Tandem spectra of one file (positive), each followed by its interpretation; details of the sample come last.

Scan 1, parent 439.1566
177.0567 : 2.9
203.0527 : 34.5 "C6H12NaO6+"
204.0574 : 2.5
421.0932 : 5.2
421.1466 : 100.0 "C19H26NaO9+"
422.1500 : 24.7
423.1566 : 2.4
439.1560 : 42.2 "C19H28NaO10+ (precursor)"
Best ion formula, uncertain: C19H28NaO10+. Eluted at 2.1 min.

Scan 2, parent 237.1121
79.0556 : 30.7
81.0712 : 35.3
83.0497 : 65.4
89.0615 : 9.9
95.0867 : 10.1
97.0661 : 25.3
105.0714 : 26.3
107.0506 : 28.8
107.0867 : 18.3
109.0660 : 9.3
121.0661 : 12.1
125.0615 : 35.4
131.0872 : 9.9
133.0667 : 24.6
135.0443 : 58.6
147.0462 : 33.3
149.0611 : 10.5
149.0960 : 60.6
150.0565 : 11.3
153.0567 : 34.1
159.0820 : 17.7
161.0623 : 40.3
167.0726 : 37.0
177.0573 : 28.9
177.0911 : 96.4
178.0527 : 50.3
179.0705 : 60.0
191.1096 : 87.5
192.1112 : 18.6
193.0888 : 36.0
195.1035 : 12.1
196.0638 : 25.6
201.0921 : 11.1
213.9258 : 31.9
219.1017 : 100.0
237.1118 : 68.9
The ion is C13H17O4+. This scan alone may not settle the call. Eluted at 2.1 min.

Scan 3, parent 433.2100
83.0497 : 9.6 "C5H7O+"
87.0449 : 2.8
101.0609 : 2.0
111.0445 : 15.5 "C6H7O2+"
127.0771 : 3.9
129.0561 : 5.7
153.0566 : 3.9
155.0703 : 100.0 "C8H11O3+"
156.0760 : 10.8
173.0810 : 23.9 "C8H13O4+"
177.0567 : 2.2
177.0936 : 6.4
179.0727 : 5.1
191.1090 : 5.2
193.0860 : 8.1 "C11H13O3+"
196.0628 : 2.2
217.1070 : 14.2 "C10H17O5+"
219.1017 : 11.2 "C13H15O3+"
237.1121 : 22.3 "C13H17O4+"
265.9913 : 13.4
283.9970 : 7.4
350.0142 : 2.2
368.0248 : 3.9
375.9950 : 3.7
389.1790 : 7.8
433.2068 : 36.9 "C20H33O10+ (precursor)"
Tentatively 1,4,7,14,17,20-hexaoxacyclohexacosane-8,13,21,26-tetrone, O=C1CCCCC(=O)OCCOCCOC(=O)CCCCC(=O)OCCOCCO1 (C20H32O10, [M+H]+). Eluted at 2.2 min.
Ranked candidates for C20H32O10 [M+H]+: 63% 1,4,7,14,17,20-hexaoxacyclohexacosane-8,13,21,26-tetrone, O=C1CCCCC(=O)OCCOCCOC(=O)CCCCC(=O)OCCOCCO1 | 37% something else

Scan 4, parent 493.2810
84.0813 : 3.2 "C5H10N+"
91.0545 : 1.3
98.0968 : 8.5 "C6H12N+"
100.0760 : 5.4 "C5H10NO+"
112.1124 : 5.0 "C7H14N+"
113.0711 : 1.3
119.0493 : 9.6 "C8H7O+"
120.0574 : 5.9 "C8H8O+•"
129.1387 : 4.1 "C7H17N2+"
145.0283 : 1.2
155.1178 : 20.1 "C8H15N2O+"
156.1216 : 2.0
169.1335 : 1.5 "C9H17N2O+"
212.1757 : 4.3 "C11H22N3O+"
214.1912 : 5.8 "C11H24N3O+"
229.2020 : 10.6 "C11H25N4O+"
230.2057 : 1.5
247.0749 : 1.2
251.0700 : 12.9 "C16H11O3+"
252.0733 : 2.7
253.0859 : 2.5 "C16H13O3+"
265.0857 : 35.2 "C17H13O3+"
266.0890 : 7.5
269.0798 : 2.7
322.1431 : 4.6
323.1469 : 1.2
348.1590 : 1.7
419.1963 : 3.2 "C25H27N2O4+"
420.2002 : 1.3
450.2385 : 5.1 "C26H32N3O4+"
451.2389 : 1.7
464.2542 : 7.6 "C27H34N3O4+"
465.2574 : 2.6
476.2544 : 4.3 "C28H34N3O4+"
477.2574 : 1.6
493.2807 : 100.0 "C28H37N4O4+ (precursor)"
[M+H]+ of C28H36N4O4; a weak lead is O=C1C2c3cc(ccc3OC2c2ccc(O)cc2)C2CC(O)=NCCCN1CCCCNCCCN2 or something close to it. Likely class: 2-arylbenzofuran flavonoids. Eluted at 2.2 min.
Ranked candidates for C28H36N4O4 [M+H]+: 35% O=C1C2c3cc(ccc3OC2c2ccc(O)cc2)C2CC(O)=NCCCN1CCCCNCCCN2 | 12% O=C1CC2NCCCNCCCCN(CCCN1)C(=O)C=Cc1ccc(O)c(c1)Oc1ccc2cc1 | 11% O=C1CC2NCCCNCCCCN(CCCN1)C(=O)C1c3c(cccc32)OC1c1ccc(O)cc1 | 6% O=C1CC2NCCCCNCCCN(CCCN1)C(=O)C1c3cc2ccc3OC1c1ccc(O)cc1 | 36% something else

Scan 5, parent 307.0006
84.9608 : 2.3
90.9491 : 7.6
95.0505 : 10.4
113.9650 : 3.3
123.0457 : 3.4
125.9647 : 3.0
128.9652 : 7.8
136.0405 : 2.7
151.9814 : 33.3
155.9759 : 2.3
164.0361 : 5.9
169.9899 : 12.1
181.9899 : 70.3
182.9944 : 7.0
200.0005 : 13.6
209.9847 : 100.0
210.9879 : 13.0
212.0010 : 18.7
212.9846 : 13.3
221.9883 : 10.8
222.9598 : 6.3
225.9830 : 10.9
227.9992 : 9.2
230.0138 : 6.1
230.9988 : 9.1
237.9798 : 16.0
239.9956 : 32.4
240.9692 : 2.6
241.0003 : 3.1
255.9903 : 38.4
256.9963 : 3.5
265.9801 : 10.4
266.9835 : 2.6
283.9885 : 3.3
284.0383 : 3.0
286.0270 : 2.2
Likely iron adduct ion: FeC11H11N2O5+. Eluted at 2.2 min.

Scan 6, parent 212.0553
95.0370 : 2.3
95.0495 : 17.8 "C6H7O+"
110.0603 : 31.7 "C6H8NO+"
111.0636 : 2.2
122.0602 : 10.8 "C7H8NO+"
123.0442 : 12.1 "C7H7O2+"
138.0549 : 13.5 "C7H8NO2+"
141.0546 : 2.1
149.0471 : 5.1
151.0264 : 6.9
166.0498 : 100.0 "C8H8NO3+"
167.0532 : 11.3
194.0447 : 69.8 "C9H8NO4+"
195.0482 : 9.2
Likely DIMBOA, COc1ccc2c(c1)OC(O)C(=O)N2O (C9H9NO5, [M+H]+). Likely class: Benzoxazines. Eluted at 2.2 min.
Ranked candidates for C9H9NO5 [M+H]+: 80% DIMBOA, COc1ccc2c(c1)OC(O)C(=O)N2O | 20% something else

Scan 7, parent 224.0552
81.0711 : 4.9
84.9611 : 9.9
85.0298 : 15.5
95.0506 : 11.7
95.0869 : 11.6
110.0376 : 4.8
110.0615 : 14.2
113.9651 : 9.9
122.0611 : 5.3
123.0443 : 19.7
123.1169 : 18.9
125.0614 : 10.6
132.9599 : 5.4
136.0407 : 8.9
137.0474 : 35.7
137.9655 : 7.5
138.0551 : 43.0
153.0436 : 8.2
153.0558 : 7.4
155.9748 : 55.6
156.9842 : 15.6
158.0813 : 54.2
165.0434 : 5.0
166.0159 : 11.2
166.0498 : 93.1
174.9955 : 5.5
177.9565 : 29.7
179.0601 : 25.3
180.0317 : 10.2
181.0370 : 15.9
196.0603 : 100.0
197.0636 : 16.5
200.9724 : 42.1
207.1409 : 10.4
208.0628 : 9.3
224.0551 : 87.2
The ion is C10H10NO5+. This scan alone may not settle the call. Eluted at 2.2 min.

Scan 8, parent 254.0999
86.0607 : 2.5
87.0446 : 54.2 "C4H7O2+"
88.0479 : 2.4
157.0132 : 2.4
166.0521 : 3.1
172.0968 : 100.0 "C8H14NO3+"
173.1004 : 11.5
186.1124 : 7.5 "C9H16NO3+"
194.0790 : 5.6 "C8H13NNaO3+"
231.0322 : 2.1
254.0996 : 15.0 "C10H17NNaO5+ (precursor)"
Tentatively 2-[acetyl(2-acetyloxyethyl)amino]ethyl acetate, CC(=O)OCCN(CCOC(C)=O)C(C)=O (C10H17NO5, [M+Na]+). Eluted at 2.2 min.
Ranked candidates for C10H17NO5 [M+Na]+: 65% 2-[acetyl(2-acetyloxyethyl)amino]ethyl acetate, CC(=O)OCCN(CCOC(C)=O)C(C)=O | 35% something else

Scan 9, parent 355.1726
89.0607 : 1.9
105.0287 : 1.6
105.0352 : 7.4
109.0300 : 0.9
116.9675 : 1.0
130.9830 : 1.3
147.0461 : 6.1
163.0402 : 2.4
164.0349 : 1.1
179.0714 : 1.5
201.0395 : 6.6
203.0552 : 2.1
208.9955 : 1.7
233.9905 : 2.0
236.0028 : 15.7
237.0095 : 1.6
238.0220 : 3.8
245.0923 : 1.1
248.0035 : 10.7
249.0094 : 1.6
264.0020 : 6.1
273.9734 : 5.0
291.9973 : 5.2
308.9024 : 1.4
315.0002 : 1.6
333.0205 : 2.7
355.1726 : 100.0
The ion is C16H28NaO7+. This scan alone may not settle the call. Eluted at 2.2 min.

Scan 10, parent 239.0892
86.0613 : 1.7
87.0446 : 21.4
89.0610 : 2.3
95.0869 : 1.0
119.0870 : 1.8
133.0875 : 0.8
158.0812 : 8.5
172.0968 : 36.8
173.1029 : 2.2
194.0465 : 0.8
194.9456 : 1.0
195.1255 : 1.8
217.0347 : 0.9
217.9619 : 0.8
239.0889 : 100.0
Best ion formula, uncertain: C10H16NaO5+. This ion alone may not settle the call. Eluted at 2.3 min.

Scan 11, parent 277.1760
84.9603 : 29.7
86.0615 : 2.5
87.0446 : 54.4 "C4H7O2+"
88.0481 : 4.0
102.9718 : 8.0
120.9825 : 5.8
144.0827 : 3.2
149.0255 : 3.1
158.0815 : 5.1 "C7H12NO3+"
172.0968 : 100.0 "C8H14NO3+"
173.1004 : 11.2
232.1216 : 2.0
Best ion formula, uncertain: C12H25N2O5+. This scan alone may not settle the call. Eluted at 2.3 min.

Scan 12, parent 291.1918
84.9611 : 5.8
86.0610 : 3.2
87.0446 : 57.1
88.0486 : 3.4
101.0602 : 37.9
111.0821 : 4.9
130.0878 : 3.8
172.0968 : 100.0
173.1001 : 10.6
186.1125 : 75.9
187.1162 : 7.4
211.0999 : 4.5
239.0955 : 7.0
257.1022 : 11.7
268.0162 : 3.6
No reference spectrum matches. Ranked ion formulas (unconfirmed): C13H27N2O5+ (55% of fragment height). Top candidate: [M+H]+ of C13H26N2O5. If C13H27N2O5+: fragments: 186.1125 C9H16NO3+, 172.0968 C8H14NO3+, 101.0602 C5H9O2+, 87.0446 C4H7O2+. Eluted at 2.3 min.

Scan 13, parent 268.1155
84.9611 : 5.1
86.0615 : 2.2
87.0446 : 47.7 "C4H7O2+"
101.0601 : 49.9 "C5H9O2+"
102.0642 : 2.2
172.0969 : 62.9 "C8H14NO3+"
173.1028 : 6.3
186.1124 : 100.0 "C9H16NO3+"
187.1160 : 13.2
194.0799 : 9.2 "C8H13NNaO3+"
208.0979 : 6.8 "C11H14NO3+"
247.1473 : 2.6
252.0535 : 2.3
265.0890 : 4.7
268.1155 : 23.1 "C11H19NNaO5+ (precursor)"
Likely formula C11H19NO5 ([M+Na]+, ion C11H19NNaO5+). This ion alone may not settle the call. Eluted at 2.3 min.

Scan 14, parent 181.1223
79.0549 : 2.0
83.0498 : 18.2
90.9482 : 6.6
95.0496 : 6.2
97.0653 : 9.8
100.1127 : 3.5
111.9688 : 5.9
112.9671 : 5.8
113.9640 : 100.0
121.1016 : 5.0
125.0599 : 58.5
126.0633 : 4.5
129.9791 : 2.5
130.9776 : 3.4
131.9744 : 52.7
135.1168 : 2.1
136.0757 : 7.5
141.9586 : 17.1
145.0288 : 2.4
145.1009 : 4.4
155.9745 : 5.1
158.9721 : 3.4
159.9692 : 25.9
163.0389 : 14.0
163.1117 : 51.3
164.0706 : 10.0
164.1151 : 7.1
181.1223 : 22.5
The ion is C11H17O2+. This scan alone may not settle the call. Much of the strong signal is not assigned to this ion. Eluted at 2.3 min.

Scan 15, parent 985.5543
98.0978 : 4.2
155.1178 : 8.8 "C8H15N2O+"
214.1934 : 2.6
229.2064 : 6.9
251.0701 : 6.3 "C16H11O3+"
265.0860 : 16.1
266.0919 : 2.7
322.1497 : 2.9
464.2635 : 4.6
493.2810 : 100.0
494.2193 : 2.3
494.2841 : 37.1
Best ion formula, uncertain: C56H73N8O8+. Eluted at 2.3 min.

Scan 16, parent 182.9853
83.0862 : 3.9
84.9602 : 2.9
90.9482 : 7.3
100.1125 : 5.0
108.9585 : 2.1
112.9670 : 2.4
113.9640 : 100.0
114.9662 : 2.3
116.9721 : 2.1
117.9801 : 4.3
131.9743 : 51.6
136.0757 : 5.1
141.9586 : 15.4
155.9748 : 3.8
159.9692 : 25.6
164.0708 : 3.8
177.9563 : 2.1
Likely inorganic or metal-containing ion. Eluted at 2.3 min.

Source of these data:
Species: Zea mays
Acquired on: Q-Exactive
This injection: method: Q-Exactive LC-MS/MS
Title: 3D-Maize I
Tags: Maize, Metabolomics, LC-MS/MS
MassIVE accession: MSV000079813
